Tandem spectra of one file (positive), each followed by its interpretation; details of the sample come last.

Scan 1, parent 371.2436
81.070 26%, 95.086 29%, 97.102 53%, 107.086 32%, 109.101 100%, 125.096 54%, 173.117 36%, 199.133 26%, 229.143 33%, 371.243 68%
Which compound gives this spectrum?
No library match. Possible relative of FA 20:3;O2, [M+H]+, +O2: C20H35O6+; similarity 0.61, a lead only. Ranked ion formulas (unconfirmed): C20H35O6+ (score 0.41, explains 93%). Small ions: 173.117 C9H17O3+, 125.096 C8H13O+, 109.101 C8H13+, 107.086 C8H11+, 97.102 C7H13+, 95.086 C7H11+, 81.070 C6H9+. RT = 4.1 min

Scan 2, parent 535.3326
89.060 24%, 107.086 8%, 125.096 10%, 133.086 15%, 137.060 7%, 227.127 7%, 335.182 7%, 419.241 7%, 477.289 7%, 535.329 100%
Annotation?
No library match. Ranked ion formulas (unconfirmed): C24H47N4O9+ (score 0.28, explains 91%). Small ions: 125.096 C8H13O+, 107.086 C8H11+, 89.060 C4H9O2+. RT = 4.1 min

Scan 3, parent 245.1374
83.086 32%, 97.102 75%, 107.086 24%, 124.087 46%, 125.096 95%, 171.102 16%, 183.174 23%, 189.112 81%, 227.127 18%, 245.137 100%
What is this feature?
Ion formula probably C12H21O5+. Estimated probability 0.63. RT = 4.1 min.
Peak assignments: m/z 245.137 C12H21O5+ precursor | m/z 189.112 C9H17O4+ (loss of C3H4O) | m/z 171.102 C9H15O3+ (loss of C3H6O2) | m/z 125.096 C8H13O+ | m/z 107.086 C8H11+ | m/z 97.102 C7H13+ | m/z 83.086 C6H11+

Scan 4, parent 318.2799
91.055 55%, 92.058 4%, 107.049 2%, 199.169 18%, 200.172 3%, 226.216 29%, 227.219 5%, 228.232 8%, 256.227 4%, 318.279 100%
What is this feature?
Ion formula probably C21H36NO+. Estimated probability 0.80. RT = 4.1 min.
Peak assignments: m/z 318.279 C21H36NO+ precursor | m/z 228.232 C14H30NO+ (loss of C7H6) | m/z 226.216 C14H28NO+ (loss of C7H8) | m/z 107.049 C7H7O+ | m/z 91.055 C7H7+

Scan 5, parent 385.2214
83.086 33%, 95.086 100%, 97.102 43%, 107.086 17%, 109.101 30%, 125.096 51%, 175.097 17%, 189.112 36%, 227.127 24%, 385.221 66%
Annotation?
Ion formula probably C20H33O7+. Another ion of the same compound would help confirm this. Estimated probability 0.88. RT = 4.1 min.
Peak assignments: m/z 385.221 C20H33O7+ precursor | m/z 227.127 C12H19O4+ | m/z 189.112 C9H17O4+ | m/z 175.097 C8H15O4+ | m/z 125.096 C8H13O+ | m/z 109.101 C8H13+ | m/z 107.086 C8H11+ | m/z 97.102 C7H13+ | m/z 95.086 C7H11+ | m/z 83.086 C6H11+

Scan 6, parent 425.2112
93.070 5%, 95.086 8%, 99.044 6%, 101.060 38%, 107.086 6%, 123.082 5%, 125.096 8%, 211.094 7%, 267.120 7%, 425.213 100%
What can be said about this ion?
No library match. No confident formula. Small ions: 125.096 C8H13O+, 107.086 C8H11+, 101.060 C5H9O2+, 99.044 C5H7O2+, 95.086 C7H11+, 93.070 C7H9+. RT = 4.0 min

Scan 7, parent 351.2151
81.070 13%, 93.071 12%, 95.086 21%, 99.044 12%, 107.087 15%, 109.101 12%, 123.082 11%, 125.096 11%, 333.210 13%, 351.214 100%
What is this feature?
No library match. No confident formula. Small ions: 125.096 C8H13O+, 109.101 C8H13+, 99.044 C5H7O2+, 95.086 C7H11+, 81.070 C6H9+. RT = 4.0 min

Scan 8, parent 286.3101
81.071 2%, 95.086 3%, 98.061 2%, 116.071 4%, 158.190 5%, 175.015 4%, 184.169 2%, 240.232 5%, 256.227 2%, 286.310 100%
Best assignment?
Ion formula probably C18H40NO+. This scan alone may not settle the call. RT = 4.0 min

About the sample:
Source given for the study: environmental samples
Instrument: Q Exactive
Preparation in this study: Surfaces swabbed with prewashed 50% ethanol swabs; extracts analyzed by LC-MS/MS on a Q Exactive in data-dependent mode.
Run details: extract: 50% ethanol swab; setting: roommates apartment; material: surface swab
Title: MS Human Habitat Group 4
Keywords: Room, floor, furniture, environment
